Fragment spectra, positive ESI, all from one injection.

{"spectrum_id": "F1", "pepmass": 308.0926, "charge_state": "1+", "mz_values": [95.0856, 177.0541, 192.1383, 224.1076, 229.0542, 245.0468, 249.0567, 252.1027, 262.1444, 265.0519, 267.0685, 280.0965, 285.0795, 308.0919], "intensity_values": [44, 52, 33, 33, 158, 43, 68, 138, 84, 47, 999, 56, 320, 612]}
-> Reads as metal adduct ion. Retention time: 688 s.

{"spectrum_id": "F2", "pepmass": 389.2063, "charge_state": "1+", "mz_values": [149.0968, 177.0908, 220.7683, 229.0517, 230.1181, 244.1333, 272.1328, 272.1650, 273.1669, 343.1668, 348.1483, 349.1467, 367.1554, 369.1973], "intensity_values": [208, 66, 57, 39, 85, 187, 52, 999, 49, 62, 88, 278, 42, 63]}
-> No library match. Candidate ion formulas, none certain: C21H29N2O5+ 0.09. By mass alone: 149.0968 C10H13O+. Retention time: 688 s.

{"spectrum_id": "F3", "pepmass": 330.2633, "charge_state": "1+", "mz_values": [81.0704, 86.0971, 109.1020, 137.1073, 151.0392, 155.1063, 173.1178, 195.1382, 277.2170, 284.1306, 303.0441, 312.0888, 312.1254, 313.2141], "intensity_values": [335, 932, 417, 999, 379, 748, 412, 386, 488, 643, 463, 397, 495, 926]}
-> Best ion formula, uncertain: C18H36NO4+. Retention time: 687 s.

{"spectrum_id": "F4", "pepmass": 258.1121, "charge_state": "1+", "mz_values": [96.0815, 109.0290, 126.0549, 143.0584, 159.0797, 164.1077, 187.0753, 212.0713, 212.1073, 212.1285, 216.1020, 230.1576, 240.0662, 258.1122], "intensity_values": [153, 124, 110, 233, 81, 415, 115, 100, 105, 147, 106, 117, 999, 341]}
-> Best ion formula, uncertain: C15H16NO3+. Retention time: 689 s.

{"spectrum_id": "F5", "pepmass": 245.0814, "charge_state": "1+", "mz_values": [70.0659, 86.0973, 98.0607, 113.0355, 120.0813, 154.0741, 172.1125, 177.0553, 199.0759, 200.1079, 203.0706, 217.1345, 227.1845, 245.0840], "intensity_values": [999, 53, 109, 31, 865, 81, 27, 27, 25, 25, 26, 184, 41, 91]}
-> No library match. Formula: undetermined. By mass alone: 98.0607 C5H8NO+, 86.0973 C5H12N+, 70.0659 C4H8N+. Retention time: 689 s.

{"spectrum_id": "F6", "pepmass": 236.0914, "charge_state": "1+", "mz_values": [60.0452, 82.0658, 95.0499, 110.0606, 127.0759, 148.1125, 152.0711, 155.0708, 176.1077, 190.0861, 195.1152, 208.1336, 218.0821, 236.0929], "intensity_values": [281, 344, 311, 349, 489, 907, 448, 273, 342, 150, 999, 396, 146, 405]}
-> Best ion formula, uncertain: C12H14NO4+. Retention time: 689 s.
Annotated peaks: 60.0452 = C2H6NO+; 82.0658 = C5H8N+; 95.0499 = C6H7O+; 110.0606 = C6H8NO+; 127.0759 = C7H11O2+; 148.1125 = C10H14N+; 152.0711 = C8H10NO2+; 155.0708 = C8H11O3+; 218.0821 = C12H12NO3+; 236.0929 = C12H14NO4+ precursor

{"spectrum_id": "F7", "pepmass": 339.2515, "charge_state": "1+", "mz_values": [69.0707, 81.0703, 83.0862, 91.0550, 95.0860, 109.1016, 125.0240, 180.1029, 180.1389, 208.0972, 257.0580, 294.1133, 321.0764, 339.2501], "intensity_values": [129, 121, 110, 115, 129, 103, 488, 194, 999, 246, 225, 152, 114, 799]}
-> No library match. Formula: undetermined. By mass alone: 125.0240 C6H5O3+, 109.1016 C8H13+, 95.0860 C7H11+, 91.0550 C7H7+, 83.0862 C6H11+, 81.0703 C6H9+, 69.0707 C5H9+. Retention time: 688 s.

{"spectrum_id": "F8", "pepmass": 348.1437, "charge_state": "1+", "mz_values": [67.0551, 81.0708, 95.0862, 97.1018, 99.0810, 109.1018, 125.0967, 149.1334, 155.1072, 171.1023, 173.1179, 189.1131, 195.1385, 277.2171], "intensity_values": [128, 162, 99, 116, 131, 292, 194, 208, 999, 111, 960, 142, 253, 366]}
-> Best ion formula, uncertain: C18H22NO6+. Retention time: 686 s.
Annotated peaks: 67.0551 = C5H7+; 81.0708 = C6H9+; 95.0862 = C7H11+; 97.1018 = C7H13+; 99.0810 = C6H11O+; 109.1018 = C8H13+; 125.0967 = C8H13O+; 149.1334 = C11H17+; 155.1072 = C9H15O2+; 171.1023 = C9H15O3+; 173.1179 = C9H17O3+; 189.1131 = C9H17O4+; 195.1385 = C12H19O2+

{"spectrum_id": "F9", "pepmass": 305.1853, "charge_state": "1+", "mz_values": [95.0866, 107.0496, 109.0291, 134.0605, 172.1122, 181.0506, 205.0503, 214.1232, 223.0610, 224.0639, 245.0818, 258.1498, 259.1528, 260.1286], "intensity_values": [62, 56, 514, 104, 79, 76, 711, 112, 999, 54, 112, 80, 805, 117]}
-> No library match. Formula: undetermined. Mass differences fit C2H7N to 260.1286, C3H9NO2 to 214.1232. By mass alone: 172.1122 C12H14N+, 109.0291 C6H5O2+, 107.0496 C7H7O+, 95.0866 C7H11+. Retention time: 687 s.

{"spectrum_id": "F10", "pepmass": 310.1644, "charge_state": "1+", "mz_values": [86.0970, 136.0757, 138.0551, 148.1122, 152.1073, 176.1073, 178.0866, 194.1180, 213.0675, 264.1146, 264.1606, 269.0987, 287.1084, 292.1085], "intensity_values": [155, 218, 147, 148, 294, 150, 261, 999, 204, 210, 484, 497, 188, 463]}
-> Best ion formula, uncertain: C16H24NO5+. Retention time: 689 s.
Annotated peaks: 86.0970 = C5H12N+; 136.0757 = C8H10NO+; 138.0551 = C7H8NO2+; 148.1122 = C10H14N+; 152.1073 = C9H14NO+; 176.1073 = C11H14NO+; 178.0866 = C10H12NO2+; 194.1180 = C11H16NO2+; 264.1606 = C15H22NO3+

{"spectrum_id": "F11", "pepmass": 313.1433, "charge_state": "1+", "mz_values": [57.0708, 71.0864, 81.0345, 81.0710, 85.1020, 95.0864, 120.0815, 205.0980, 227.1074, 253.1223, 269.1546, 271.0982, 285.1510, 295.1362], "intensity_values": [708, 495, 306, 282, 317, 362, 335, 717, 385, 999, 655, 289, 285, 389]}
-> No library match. Formula: undetermined. Mass differences fit C3H6 to 271.0982, CO2 to 269.1546, C2H4O2 to 253.1223. By mass alone: 120.0815 C8H10N+, 95.0864 C7H11+, 85.1020 C6H13+, 81.0345 C5H5O+, 71.0864 C5H11+. Retention time: 684 s.

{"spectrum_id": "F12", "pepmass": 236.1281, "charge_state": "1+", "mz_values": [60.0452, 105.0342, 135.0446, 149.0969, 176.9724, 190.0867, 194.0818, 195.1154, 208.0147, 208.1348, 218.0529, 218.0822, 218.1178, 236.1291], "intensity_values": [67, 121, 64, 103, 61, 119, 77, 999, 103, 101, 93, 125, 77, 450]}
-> Ion formula C13H18NO3+; adduct and structure open. This ion alone may not settle the call. Retention time: 685 s.

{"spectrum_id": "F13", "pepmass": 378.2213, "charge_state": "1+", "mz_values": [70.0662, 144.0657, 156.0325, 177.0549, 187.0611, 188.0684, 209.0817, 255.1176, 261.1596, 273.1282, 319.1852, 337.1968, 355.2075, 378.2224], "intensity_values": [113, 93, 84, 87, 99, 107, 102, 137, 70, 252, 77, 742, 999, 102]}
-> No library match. Formula: undetermined. By mass alone: 144.0657 C6H10NO3+. Retention time: 686 s.

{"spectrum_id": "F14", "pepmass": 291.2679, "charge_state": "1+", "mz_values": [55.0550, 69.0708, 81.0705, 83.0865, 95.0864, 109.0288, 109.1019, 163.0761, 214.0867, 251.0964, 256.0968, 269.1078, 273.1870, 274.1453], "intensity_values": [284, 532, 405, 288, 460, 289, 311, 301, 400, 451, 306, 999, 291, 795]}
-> Likely formula C20H34O ([M+H]+, ion C20H35O+). Much of the strong signal is not assigned to this ion. Retention time: 689 s.

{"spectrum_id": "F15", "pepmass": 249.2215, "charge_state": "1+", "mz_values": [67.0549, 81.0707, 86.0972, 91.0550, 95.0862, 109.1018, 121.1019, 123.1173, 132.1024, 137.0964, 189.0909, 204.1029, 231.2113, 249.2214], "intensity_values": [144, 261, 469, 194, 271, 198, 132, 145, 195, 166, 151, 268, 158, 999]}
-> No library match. Formula: undetermined. Mass differences fit H2O to 231.2113. By mass alone: 137.0964 C9H13O+, 123.1173 C9H15+, 121.1019 C9H13+, 109.1018 C8H13+, 95.0862 C7H11+, 91.0550 C7H7+, 81.0707 C6H9+, 67.0549 C5H7+. Retention time: 688 s.

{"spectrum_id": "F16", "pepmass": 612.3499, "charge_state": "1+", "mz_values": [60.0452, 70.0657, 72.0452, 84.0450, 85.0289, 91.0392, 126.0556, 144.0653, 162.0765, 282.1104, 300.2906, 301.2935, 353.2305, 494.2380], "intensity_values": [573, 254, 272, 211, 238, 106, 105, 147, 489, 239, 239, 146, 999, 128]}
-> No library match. Formula: undetermined. By mass alone: 126.0556 C6H8NO2+, 91.0392 C3H7O3+, 85.0289 C4H5O2+, 84.0450 C4H6NO+, 72.0452 C3H6NO+, 70.0657 C4H8N+, 60.0452 C2H6NO+. Retention time: 689 s.

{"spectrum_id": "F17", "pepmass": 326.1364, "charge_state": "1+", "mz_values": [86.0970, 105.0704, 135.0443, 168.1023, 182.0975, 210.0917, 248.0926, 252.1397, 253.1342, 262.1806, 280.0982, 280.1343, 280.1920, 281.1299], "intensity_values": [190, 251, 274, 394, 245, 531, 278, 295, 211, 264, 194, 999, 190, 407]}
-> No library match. Formula: undetermined. By mass alone: 105.0704 C8H9+, 86.0970 C5H12N+. Retention time: 688 s.

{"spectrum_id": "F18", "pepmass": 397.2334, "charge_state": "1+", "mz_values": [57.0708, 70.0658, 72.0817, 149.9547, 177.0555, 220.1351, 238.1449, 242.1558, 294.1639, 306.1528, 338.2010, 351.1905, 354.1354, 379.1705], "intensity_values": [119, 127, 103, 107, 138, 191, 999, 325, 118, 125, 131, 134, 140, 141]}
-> Best ion formula, uncertain: C20H33N2O6+. Retention time: 685 s.
Annotated peaks: 57.0708 = C4H9+; 70.0658 = C4H8N+; 72.0817 = C4H10N+; 177.0555 = C10H9O3+; 220.1351 = C13H18NO2+; 238.1449 = C13H20NO3+

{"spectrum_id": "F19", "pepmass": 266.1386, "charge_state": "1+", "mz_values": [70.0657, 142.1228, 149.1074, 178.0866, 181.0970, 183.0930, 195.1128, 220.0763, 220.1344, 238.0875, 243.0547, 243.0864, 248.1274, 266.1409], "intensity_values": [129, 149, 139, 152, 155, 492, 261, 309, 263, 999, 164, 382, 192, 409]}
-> Best ion formula, uncertain: C14H20NO4+. Much of the strong signal is not assigned to this ion. Retention time: 689 s.

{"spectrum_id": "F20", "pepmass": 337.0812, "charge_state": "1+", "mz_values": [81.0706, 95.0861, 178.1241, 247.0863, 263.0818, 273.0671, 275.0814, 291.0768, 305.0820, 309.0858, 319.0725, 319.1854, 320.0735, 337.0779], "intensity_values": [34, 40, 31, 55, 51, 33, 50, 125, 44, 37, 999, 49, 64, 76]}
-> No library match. Candidate ion formulas, none certain: C9H23O9P2+ 0.53; C10H17N4O7S+ 0.14; C14H19NaO6P+ 0.11. Top candidate: [M+H]+ of C9H22O9P2. Under C9H23O9P2+: main product ions: 319.0725 C9H21O8P2+, 291.0768 C8H21O7P2+, 275.0814 C8H21O6P2+, 263.0818 C7H21O6P2+, 247.0863 C7H21O5P2+. Mass differences fit H2O to 319.0725, CH2O2 to 291.0768. Retention time: 685 s.

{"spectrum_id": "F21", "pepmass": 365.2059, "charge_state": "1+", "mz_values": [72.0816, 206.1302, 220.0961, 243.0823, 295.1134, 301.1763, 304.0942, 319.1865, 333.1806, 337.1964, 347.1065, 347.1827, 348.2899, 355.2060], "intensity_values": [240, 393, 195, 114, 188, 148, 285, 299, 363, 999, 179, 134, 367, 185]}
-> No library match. Formula: undetermined. Mass differences fit CH4O to 333.1806. By mass alone: 72.0816 C4H10N+. Retention time: 687 s.

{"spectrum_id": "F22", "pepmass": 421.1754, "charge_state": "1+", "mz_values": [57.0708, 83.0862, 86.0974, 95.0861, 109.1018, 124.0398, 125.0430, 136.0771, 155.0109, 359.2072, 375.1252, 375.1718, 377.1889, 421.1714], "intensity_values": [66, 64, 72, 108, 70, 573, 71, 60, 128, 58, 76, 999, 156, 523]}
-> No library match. Formula: undetermined. Mass differences fit CH2O2 to 375.1718. By mass alone: 124.0398 C6H6NO2+, 109.1018 C8H13+, 95.0861 C7H11+, 86.0974 C5H12N+, 83.0862 C6H11+. Retention time: 685 s.

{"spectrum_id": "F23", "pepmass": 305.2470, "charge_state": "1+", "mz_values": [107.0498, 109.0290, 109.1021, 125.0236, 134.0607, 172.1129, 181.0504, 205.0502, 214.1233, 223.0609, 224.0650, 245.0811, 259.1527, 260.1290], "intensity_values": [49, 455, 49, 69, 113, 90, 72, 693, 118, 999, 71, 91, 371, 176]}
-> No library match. Formula: undetermined. By mass alone: 109.0290 C6H5O2+. Retention time: 689 s.

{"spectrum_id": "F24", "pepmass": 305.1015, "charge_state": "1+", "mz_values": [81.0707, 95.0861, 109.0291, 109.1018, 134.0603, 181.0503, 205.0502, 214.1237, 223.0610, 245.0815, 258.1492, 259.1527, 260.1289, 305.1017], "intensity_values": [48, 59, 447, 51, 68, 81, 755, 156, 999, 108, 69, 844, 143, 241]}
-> Likely formula C16H16O6 ([M+H]+, ion C16H17O6+). Retention time: 687 s.
Annotated peaks: 81.0707 = C6H9+; 95.0861 = C7H11+; 109.0291 = C6H5O2+; 109.1018 = C8H13+; 181.0503 = C9H9O4+; 205.0502 = C11H9O4+; 223.0610 = C11H11O5+; 245.0815 = C14H13O4+; 305.1017 = C16H17O6+ precursor

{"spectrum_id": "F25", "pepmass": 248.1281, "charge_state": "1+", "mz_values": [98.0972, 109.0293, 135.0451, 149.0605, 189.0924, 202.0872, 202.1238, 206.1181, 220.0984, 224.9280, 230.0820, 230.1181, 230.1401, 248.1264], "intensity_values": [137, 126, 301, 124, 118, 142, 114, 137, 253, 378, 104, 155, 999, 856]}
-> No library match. Formula: undetermined. Mass differences fit H2O to 230.1181, C2H4 to 220.0984, C2H2O to 206.1181, C2H6O to 202.0872. By mass alone: 109.0293 C6H5O2+, 98.0972 C6H12N+. Retention time: 687 s.

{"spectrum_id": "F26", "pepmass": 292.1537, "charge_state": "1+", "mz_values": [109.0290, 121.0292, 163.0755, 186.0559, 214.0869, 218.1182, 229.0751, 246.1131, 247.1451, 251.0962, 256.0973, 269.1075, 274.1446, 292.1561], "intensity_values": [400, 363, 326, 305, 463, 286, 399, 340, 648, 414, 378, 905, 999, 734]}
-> Best ion formula, uncertain: C16H22NO4+. This ion alone may not settle the call. Retention time: 687 s.

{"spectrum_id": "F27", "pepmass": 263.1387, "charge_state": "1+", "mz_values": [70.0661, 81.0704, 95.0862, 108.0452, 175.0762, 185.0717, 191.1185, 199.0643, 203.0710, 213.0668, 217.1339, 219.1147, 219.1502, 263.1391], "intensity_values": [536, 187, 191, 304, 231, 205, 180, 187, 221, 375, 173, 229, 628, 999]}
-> Likely formula C14H18N2O3 ([M+H]+, ion C14H19N2O3+). Retention time: 685 s.
Annotated peaks: 70.0661 = C4H8N+; 81.0704 = C6H9+; 95.0862 = C7H11+; 108.0452 = C6H6NO+; 175.0762 = C11H11O2+; 185.0717 = C11H9N2O+; 191.1185 = C11H15N2O+; 199.0643 = C12H9NO2+•; 203.0710 = C12H11O3+; 217.1339 = C13H17N2O+; 219.1147 = C12H15N2O2+; 219.1502 = C13H19N2O+; 263.1391 = C14H19N2O3+ precursor

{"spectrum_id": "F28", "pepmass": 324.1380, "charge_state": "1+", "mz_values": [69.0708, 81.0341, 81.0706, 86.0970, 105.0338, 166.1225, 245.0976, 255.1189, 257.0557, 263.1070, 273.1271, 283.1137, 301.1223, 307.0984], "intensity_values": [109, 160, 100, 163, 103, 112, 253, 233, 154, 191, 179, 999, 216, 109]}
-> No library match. Candidate ion formulas, none certain: C23H18NO+ 0.50. By mass alone: 86.0970 C5H12N+, 81.0706 C6H9+, 81.0341 C5H5O+, 69.0708 C5H9+. Retention time: 689 s.

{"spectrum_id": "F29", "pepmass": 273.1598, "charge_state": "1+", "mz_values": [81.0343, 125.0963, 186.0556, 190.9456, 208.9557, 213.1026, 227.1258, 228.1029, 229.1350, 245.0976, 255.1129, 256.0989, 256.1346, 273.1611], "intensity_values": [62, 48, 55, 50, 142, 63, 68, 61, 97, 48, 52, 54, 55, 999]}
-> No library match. Formula: undetermined. Mass differences fit NH3 to 256.1346, C2H7N to 228.1029. By mass alone: 125.0963 C8H13O+, 81.0343 C5H5O+. Retention time: 685 s.

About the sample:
Source given for the study: cereal vinegar sediment (food)
Instrument: Q Exactive HF-X
Study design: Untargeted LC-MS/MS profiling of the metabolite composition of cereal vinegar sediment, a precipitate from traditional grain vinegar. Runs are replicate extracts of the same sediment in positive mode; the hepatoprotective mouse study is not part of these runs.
This injection: extract: 80% methanol; method: positive mode, HSS T3, Q Exactive HF-X; material: cereal vinegar sediment
Study: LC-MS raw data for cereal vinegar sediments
Tags: cereal vinegar sediment, LC-MS
Accession: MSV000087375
